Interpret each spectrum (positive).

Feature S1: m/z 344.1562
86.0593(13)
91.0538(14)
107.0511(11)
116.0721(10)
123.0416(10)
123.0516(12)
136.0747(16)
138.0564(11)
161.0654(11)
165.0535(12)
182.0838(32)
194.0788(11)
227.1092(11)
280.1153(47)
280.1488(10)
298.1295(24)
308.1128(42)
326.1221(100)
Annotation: Low-mass fragments fit 116.0721 C5H10NO2+, 86.0593 C4H8NO+. It comes off at 2.6 min.

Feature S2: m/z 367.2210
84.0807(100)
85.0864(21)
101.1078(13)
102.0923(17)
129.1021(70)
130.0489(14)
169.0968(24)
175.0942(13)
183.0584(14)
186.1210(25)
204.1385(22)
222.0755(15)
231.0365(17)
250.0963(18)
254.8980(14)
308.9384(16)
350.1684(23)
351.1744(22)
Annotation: Low-mass fragments fit 101.1078 C5H13N2+, 84.0807 C5H10N+. Often a marker: 84.0807 (lysine or pipecolate immonium); isomers are possible. It comes off at 2.8 min.

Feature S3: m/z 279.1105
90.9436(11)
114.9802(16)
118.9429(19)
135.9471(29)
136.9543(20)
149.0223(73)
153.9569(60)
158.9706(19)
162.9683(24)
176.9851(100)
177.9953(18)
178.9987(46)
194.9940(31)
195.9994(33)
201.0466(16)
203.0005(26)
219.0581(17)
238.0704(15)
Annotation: Reads as metal adduct ion. Estimated probability 0.54. It comes off at 3.7 min.

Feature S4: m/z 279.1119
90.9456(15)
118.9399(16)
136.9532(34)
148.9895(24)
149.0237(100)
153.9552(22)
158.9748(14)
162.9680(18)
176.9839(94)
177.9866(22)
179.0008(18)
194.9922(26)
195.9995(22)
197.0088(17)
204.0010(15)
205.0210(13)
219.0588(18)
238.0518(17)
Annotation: Reads as metal adduct ion. Estimated probability 0.54. It comes off at 2.5 min.

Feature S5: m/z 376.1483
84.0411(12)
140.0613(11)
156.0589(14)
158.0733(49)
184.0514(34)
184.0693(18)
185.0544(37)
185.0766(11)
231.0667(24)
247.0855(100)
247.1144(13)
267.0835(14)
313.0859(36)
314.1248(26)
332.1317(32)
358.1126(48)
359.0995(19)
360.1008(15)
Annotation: No confident match or formula. It comes off at 2.2 min.

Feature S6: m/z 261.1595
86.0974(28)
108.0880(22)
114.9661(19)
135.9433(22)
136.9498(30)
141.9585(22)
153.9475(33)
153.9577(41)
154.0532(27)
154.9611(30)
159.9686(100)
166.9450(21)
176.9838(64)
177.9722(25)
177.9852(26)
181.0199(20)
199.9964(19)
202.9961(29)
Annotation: Low-mass fragments fit 86.0974 C5H12N+. Often a marker: 86.0974 (leucine or isoleucine immonium); isomers are possible. It comes off at 4.4 min.

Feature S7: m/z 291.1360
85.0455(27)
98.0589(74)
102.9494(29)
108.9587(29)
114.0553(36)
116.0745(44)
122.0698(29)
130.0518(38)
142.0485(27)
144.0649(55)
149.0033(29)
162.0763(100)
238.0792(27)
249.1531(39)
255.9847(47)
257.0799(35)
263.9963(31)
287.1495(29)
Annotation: Best ion formula, uncertain: C15H19N2O4+. Some main peaks are unassigned, so the spectrum may be mixed. It comes off at 2.1 min.

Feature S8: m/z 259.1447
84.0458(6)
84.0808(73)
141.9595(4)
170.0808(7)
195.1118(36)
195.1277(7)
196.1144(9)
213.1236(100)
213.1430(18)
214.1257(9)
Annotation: Low-mass fragments fit 84.0808 C5H10N+, 84.0458 C4H6NO+. Often a marker: 84.0808 (lysine or pipecolate immonium); isomers are possible. It comes off at 2.2 min.

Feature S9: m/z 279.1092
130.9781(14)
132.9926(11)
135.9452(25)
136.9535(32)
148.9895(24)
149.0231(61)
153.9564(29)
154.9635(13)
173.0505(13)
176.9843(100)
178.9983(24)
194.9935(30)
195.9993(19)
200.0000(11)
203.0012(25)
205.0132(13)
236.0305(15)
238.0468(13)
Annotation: Reads as metal adduct ion. Estimated probability 0.54. It comes off at 3.0 min.

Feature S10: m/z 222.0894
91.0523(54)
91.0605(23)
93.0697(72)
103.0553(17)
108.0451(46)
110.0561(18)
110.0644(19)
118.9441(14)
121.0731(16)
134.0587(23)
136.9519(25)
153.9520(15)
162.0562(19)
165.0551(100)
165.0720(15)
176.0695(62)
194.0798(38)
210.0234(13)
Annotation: Formula candidates: C10H12N3O3+ (61% of fragment height). The first would be C10H11N3O3 as [M+H]+. It comes off at 2.7 min.

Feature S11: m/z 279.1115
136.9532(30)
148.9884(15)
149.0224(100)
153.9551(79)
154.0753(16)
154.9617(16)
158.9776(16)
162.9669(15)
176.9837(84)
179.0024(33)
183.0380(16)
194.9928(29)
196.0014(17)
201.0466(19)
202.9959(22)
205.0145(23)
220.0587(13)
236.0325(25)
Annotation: Reads as metal adduct ion. Estimated probability 0.54. It comes off at 4.2 min.

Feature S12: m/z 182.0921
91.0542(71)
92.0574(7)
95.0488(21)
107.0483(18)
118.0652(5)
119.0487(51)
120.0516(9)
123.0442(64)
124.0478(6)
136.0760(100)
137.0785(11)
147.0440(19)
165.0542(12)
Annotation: Formula candidates: C8H12N3O2+ (84% of fragment height). It comes off at 2.3 min.

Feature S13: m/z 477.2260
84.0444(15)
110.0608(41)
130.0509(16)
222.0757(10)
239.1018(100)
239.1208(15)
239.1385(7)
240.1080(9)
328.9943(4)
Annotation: Formula candidates: C22H34N2NaO8+ (88% of fragment height). It comes off at 2.7 min.

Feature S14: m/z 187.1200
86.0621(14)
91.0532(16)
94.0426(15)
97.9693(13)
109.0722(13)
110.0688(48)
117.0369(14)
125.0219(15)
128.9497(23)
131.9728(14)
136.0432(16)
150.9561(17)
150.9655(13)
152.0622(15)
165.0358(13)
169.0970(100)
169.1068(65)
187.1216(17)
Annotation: Losses from the precursor: H2O to 169.1068, C6H6 to 109.0722. It comes off at 3.8 min.

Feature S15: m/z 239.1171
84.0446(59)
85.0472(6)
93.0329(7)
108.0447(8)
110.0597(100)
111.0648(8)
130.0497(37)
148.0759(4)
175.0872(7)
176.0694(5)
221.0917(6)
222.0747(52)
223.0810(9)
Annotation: Formula candidates: C10H15N4O3+ (88% of fragment height). It comes off at 2.7 min.

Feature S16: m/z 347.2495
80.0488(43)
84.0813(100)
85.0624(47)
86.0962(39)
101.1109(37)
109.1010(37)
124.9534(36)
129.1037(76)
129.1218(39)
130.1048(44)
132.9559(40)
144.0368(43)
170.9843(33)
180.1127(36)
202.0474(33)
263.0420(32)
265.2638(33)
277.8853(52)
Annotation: Low-mass fragments fit 86.0962 C5H12N+, 84.0813 C5H10N+. Often a marker: 86.0962 (leucine or isoleucine immonium), 84.0813 (lysine or pipecolate immonium); isomers are possible. It comes off at 3.3 min.

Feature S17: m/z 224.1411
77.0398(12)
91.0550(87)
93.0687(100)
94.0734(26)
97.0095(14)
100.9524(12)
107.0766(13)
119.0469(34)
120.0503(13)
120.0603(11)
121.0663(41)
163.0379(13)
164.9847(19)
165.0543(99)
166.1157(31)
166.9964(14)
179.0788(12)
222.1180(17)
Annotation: Formula candidates: C11H18N3O2+ (45% of fragment height). It comes off at 3.0 min.

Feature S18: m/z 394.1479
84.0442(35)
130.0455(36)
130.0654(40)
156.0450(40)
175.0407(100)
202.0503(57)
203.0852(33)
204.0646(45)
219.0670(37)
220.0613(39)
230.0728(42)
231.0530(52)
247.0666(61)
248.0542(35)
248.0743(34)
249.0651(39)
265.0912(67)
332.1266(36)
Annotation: Formula candidates: C18H24N3O5S+ (100% of fragment height). It comes off at 4.5 min.

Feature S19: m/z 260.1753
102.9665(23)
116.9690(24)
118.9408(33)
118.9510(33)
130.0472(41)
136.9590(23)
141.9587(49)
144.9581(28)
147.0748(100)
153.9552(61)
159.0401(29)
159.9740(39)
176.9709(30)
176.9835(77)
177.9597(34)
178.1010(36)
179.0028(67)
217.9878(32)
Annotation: No annotation. It comes off at 2.6 min.

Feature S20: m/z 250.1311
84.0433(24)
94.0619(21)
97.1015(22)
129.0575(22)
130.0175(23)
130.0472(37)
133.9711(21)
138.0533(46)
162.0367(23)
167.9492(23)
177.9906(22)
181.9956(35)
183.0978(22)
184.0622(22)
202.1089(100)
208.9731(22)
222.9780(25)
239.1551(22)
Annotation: Low-mass fragments fit 97.1015 C7H13+. It comes off at 3.1 min.

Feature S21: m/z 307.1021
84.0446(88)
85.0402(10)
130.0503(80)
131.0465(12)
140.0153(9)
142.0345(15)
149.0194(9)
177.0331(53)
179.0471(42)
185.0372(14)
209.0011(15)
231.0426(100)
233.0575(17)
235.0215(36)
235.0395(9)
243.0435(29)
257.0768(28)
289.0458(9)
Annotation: Low-mass fragments fit 85.0402 C3H5N2O+. It comes off at 3.1 min.

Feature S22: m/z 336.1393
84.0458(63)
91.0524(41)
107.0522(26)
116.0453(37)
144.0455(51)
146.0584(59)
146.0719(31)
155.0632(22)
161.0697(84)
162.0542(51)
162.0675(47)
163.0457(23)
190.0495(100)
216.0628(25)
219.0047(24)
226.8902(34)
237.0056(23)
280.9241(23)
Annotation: Low-mass fragments fit 84.0458 C4H6NO+. Often a marker: 84.0458 (glutamate or glutamine fragment); isomers are possible. It comes off at 2.8 min.

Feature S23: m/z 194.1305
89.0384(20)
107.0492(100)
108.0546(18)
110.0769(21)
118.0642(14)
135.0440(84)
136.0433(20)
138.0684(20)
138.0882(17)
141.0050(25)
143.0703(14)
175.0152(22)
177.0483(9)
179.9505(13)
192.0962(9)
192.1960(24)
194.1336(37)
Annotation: Best ion formula, uncertain: C10H16N3O+. The call may need more than this one scan. It comes off at 2.4 min.

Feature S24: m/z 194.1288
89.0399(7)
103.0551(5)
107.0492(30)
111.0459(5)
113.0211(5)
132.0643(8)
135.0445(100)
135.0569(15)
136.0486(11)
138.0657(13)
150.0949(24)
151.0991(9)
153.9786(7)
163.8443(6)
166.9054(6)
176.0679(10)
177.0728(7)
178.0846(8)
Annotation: Losses from the precursor: C4H8 to 138.0657. It comes off at 4.2 min.

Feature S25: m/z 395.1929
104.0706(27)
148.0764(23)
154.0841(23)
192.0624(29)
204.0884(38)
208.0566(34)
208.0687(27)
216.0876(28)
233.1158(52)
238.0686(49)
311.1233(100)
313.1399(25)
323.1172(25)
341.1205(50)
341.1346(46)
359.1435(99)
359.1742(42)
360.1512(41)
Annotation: Losses from the precursor: H2O + NH3 to 360.1512. Low-mass fragments fit 104.0706 C4H10NO2+. It comes off at 2.2 min.
